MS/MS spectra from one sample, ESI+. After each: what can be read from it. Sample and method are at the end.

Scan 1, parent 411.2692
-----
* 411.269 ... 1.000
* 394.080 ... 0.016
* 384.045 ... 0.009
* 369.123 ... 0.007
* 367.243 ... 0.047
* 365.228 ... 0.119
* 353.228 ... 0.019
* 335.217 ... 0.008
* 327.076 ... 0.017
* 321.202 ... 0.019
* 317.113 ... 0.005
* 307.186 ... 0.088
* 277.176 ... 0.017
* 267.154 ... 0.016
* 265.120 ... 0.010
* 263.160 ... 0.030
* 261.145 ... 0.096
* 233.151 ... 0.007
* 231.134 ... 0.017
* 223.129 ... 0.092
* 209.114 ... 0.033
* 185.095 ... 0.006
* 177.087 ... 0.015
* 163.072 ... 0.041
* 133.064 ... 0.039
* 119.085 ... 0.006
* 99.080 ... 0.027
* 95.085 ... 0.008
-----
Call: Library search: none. Formula: undetermined. Losses from the precursor: C2H6O to 365.228. By mass alone: 99.080 C6H11O+, 95.085 C7H11+. It comes off at 7.4 min.

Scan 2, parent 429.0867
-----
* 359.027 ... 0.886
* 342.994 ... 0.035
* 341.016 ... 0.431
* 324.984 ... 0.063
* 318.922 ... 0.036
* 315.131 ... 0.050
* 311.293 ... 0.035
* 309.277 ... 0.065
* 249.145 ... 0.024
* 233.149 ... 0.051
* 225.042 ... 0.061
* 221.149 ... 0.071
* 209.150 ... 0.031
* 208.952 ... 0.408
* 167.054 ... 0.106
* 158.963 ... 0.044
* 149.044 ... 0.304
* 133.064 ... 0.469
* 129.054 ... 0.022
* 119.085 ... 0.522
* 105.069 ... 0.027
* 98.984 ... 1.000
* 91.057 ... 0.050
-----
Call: Likely siloxane background ion. It comes off at 7.4 min.

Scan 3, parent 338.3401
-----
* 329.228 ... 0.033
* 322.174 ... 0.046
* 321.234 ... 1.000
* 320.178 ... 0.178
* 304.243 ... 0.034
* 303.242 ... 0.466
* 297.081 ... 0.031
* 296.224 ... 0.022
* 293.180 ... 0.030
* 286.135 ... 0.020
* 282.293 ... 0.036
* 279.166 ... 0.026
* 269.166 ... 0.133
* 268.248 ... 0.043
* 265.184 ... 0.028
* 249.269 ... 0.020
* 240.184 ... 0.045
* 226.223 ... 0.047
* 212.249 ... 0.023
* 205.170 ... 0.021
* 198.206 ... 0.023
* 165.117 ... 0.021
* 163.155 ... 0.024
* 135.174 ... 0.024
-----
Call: Ion formula C22H44NO+; adduct and structure open. This scan alone may not settle the call. Much of the strong signal is not assigned to this ion. It comes off at 7.5 min.

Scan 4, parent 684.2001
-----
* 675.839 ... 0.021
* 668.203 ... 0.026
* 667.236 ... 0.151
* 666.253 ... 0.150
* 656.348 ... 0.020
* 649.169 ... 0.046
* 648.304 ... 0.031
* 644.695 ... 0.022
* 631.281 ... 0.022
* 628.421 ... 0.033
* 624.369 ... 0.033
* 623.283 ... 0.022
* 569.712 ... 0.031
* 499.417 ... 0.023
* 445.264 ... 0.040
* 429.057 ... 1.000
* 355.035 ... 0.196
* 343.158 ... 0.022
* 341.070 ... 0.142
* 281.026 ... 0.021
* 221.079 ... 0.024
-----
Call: Likely siloxane background ion. This scan alone may not settle the call. It comes off at 7.6 min.

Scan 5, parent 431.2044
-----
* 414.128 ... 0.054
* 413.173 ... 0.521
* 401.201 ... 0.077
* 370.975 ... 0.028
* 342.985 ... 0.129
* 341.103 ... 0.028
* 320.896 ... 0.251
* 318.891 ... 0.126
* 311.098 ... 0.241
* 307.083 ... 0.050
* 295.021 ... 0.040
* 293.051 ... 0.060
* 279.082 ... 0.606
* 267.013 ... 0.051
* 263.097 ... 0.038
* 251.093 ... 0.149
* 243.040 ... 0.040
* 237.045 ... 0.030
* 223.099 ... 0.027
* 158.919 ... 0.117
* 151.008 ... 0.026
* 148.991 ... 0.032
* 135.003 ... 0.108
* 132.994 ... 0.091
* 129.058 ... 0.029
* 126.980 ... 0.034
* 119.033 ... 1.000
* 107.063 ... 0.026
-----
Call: Ion formula C24H31O7+; adduct and structure open. This scan alone may not settle the call. Much of the strong signal is not assigned to this ion. It comes off at 7.7 min.

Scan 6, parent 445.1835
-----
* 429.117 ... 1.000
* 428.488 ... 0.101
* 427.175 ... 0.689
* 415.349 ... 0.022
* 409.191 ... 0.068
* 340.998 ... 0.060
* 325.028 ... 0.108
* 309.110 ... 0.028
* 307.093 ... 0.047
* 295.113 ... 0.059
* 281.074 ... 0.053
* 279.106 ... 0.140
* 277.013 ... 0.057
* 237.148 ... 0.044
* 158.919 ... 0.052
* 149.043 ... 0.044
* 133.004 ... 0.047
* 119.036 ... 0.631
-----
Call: Best ion formula, uncertain: C24H29O8+. Much of the strong signal is not assigned to this ion. It comes off at 7.7 min.

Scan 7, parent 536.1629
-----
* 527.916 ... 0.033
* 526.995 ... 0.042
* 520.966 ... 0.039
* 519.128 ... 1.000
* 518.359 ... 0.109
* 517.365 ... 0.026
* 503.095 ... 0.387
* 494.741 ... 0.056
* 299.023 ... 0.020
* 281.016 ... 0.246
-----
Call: Likely siloxane background ion. This scan alone may not settle the call. It comes off at 7.8 min.

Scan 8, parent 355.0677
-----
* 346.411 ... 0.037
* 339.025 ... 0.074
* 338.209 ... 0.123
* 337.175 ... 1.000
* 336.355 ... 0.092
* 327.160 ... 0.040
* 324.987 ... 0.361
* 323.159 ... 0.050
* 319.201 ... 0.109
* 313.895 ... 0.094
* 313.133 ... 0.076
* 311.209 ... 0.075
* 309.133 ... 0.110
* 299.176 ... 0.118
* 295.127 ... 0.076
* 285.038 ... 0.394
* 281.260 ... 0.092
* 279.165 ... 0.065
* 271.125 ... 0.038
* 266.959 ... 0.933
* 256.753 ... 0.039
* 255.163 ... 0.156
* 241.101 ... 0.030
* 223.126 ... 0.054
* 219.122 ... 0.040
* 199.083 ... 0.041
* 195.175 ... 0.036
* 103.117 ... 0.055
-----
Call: Likely siloxane background ion. This scan alone may not settle the call. It comes off at 7.9 min.

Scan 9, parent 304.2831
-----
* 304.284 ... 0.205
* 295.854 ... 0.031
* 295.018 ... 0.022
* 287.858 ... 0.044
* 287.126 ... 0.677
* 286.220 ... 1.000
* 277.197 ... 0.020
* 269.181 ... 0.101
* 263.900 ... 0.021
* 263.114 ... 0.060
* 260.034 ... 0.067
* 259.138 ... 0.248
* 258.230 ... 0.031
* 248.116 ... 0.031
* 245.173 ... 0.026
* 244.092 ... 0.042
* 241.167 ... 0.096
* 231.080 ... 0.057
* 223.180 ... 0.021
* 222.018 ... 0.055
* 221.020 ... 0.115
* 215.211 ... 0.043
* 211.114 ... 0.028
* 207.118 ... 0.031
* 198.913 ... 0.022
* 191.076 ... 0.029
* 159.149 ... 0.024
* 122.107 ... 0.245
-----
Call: Ion formula C17H38NO3+; adduct and structure open. This scan alone may not settle the call. Much of the strong signal is not assigned to this ion. It comes off at 8.1 min.

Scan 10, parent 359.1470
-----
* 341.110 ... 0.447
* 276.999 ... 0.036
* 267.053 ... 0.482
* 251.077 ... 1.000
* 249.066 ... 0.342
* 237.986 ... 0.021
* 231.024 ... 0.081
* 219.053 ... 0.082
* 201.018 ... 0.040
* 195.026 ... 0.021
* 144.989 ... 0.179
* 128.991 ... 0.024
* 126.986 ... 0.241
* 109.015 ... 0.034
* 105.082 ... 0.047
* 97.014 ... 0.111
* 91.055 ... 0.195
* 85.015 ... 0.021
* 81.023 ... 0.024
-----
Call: Best ion formula, uncertain: C20H23O6+. This scan alone may not settle the call. Much of the strong signal is not assigned to this ion. It comes off at 8.2 min.

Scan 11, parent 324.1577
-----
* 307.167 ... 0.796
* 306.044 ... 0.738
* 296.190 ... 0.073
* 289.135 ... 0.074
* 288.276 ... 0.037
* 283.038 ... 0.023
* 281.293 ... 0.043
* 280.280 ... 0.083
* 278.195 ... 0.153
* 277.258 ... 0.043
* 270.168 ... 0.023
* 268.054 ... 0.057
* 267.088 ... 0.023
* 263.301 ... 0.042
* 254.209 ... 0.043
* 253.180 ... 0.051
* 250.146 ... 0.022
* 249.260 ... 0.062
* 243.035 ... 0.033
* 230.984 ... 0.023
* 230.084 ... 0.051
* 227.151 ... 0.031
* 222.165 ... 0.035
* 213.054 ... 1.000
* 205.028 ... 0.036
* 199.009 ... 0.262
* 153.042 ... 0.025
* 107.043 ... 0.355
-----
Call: Best ion formula, uncertain: C20H22NO3+. Much of the strong signal is not assigned to this ion. It comes off at 8.3 min.

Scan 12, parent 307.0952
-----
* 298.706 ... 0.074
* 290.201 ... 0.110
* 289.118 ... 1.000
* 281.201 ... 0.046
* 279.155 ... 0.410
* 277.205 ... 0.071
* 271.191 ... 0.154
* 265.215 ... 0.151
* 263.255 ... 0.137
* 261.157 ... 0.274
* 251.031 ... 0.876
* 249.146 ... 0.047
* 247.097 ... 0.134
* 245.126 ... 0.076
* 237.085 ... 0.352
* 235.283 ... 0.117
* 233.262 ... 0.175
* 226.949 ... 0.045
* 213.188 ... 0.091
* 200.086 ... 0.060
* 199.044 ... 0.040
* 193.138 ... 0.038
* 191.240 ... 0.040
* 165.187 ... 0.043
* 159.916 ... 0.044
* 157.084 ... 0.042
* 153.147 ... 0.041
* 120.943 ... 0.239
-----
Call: Ion formula C19H15O4+; adduct and structure open. This scan alone may not settle the call. Much of the strong signal is not assigned to this ion. It comes off at 8.6 min.

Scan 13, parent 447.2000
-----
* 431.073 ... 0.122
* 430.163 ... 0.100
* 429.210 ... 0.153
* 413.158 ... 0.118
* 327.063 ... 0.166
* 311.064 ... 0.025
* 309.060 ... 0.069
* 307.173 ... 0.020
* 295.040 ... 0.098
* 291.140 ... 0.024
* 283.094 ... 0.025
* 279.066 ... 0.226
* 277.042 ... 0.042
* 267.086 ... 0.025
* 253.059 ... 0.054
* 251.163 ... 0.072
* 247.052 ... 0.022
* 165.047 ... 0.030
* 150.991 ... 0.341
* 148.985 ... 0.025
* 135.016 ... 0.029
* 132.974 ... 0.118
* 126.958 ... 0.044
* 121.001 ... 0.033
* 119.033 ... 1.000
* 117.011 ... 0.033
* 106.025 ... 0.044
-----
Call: Best ion formula, uncertain: C24H31O8+. This scan alone may not settle the call. Much of the strong signal is not assigned to this ion. It comes off at 8.7 min.

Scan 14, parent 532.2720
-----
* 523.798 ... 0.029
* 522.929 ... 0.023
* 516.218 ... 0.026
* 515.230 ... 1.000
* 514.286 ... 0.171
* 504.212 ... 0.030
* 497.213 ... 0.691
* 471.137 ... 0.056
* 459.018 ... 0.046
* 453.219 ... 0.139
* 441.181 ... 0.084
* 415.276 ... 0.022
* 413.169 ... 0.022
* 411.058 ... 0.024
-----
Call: Best ion formula, uncertain: C25H42NO11+. Another ion of the same compound would help confirm this. Much of the strong signal is not assigned to this ion. It comes off at 8.7 min.

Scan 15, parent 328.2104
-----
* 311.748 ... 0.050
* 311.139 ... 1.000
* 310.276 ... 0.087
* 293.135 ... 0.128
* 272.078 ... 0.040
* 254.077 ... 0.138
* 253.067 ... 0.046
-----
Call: Best ion formula, uncertain: C17H30NO5+. This scan alone may not settle the call. Much of the strong signal is not assigned to this ion. It comes off at 9.0 min.

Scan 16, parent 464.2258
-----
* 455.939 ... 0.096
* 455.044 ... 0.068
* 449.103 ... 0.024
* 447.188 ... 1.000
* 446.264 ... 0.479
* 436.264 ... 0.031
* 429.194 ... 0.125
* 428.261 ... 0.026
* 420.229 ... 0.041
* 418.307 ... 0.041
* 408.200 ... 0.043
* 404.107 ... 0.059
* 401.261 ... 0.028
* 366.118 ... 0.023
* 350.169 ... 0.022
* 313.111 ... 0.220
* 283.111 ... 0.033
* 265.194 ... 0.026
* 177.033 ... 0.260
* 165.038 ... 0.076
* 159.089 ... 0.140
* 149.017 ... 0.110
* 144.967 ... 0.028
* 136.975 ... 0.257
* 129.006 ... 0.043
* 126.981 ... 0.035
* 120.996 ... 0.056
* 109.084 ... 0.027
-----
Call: Best ion formula, uncertain: C24H34NO8+. This scan alone may not settle the call. It comes off at 9.0 min.

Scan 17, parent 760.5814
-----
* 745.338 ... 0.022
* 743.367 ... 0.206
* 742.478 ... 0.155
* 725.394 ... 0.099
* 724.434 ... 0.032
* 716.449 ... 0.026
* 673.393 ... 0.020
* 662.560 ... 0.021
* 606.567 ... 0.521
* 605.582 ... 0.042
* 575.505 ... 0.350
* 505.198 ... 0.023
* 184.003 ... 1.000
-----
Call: Best ion formula, uncertain: C42H83NO8P+. It comes off at 9.1 min.

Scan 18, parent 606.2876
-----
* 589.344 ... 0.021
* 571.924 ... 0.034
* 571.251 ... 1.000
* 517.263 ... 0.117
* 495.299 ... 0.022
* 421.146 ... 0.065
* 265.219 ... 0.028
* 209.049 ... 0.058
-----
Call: Best ion formula, uncertain: C31H44NO11+. It comes off at 9.2 min.
Assigned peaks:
  571.251 C31H39O10+ loss of H2O + NH3
  517.263 C25H41O11+ loss of C6H3N
  421.146 C21H25O9+

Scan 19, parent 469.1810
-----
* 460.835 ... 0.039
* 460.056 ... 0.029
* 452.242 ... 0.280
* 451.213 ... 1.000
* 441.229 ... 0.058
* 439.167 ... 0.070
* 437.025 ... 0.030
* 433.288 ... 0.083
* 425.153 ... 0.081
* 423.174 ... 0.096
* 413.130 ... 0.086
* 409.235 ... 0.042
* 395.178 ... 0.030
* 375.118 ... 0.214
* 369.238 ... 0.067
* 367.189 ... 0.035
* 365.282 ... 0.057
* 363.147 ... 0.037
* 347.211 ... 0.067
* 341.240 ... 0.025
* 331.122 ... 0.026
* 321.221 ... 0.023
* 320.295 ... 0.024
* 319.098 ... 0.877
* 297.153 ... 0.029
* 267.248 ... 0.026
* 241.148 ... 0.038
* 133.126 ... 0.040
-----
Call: Best ion formula, uncertain: C24H30NaO8+. Much of the strong signal is not assigned to this ion. It comes off at 9.2 min.

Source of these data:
Sample origin: Homo sapiens
Instrument: LTQ Orbitrap Velos
Preparation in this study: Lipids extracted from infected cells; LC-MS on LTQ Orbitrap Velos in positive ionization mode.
Sample metadata: time: 48 h post-infection; material: cells; dose: MOI 5; treatment: mock infection; strain: 2B4; method: lipidomics, positive ionization, LTQ Orbitrap Velos
Dataset: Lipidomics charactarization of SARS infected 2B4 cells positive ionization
